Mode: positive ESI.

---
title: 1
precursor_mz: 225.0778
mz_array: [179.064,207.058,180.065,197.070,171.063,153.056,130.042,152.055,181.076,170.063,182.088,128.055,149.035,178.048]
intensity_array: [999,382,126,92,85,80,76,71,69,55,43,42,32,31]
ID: Ion formula probably C12H9N4O+. Some main peaks are unassigned, so the spectrum may be mixed. Eluted at 2.9 min.

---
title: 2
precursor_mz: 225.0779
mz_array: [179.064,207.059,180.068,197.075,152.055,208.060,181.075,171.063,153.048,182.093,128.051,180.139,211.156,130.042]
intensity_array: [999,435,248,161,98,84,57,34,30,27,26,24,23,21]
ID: Ion formula probably C12H9N4O+. A better scan would help confirm this. Some main peaks are unassigned, so the spectrum may be mixed. Eluted at 3.0 min.

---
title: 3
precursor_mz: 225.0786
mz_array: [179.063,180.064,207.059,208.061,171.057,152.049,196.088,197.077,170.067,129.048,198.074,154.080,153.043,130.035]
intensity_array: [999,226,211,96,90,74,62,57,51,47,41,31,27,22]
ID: Ion formula probably C12H9N4O+. Some main peaks are unassigned, so the spectrum may be mixed. Eluted at 3.0 min.

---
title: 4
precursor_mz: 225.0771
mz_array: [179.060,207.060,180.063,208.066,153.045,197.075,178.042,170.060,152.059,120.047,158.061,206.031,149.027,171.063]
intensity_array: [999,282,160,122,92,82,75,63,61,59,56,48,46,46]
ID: Ion formula probably C12H9N4O+. A better scan would help confirm this. Eluted at 3.2 min.

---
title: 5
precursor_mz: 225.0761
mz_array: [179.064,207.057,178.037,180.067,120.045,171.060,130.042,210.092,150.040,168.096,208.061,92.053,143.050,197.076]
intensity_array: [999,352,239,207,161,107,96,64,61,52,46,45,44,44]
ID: Composition C12H9N4O+; not identified further. A better scan would help confirm this. Some main peaks are unassigned, so the spectrum may be mixed. Eluted at 3.2 min.

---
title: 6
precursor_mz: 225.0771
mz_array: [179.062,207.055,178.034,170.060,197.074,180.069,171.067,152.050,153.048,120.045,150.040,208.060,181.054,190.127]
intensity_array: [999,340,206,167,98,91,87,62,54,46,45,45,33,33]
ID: Ion formula probably C12H9N4O+. A better scan would help confirm this. Eluted at 3.3 min.

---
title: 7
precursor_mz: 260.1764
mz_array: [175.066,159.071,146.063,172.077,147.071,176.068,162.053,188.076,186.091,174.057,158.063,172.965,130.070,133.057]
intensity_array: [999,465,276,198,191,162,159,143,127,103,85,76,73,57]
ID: Probably not a sample metabolite as such: calcium adduct ion, CaC15H26N+. Eluted at 3.4 min.

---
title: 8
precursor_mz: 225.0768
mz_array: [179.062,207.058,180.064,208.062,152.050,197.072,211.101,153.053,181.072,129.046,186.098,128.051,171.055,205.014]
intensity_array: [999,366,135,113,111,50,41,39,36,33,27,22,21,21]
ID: Ion formula probably C12H9N4O+. Eluted at 3.4 min.

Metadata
Organism or sample type: Pseudomonas aeruginosa
Instrument: microTOF LC
Extract: ethyl acetate/methanol
Genotype: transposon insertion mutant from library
Strain: PA14
Title: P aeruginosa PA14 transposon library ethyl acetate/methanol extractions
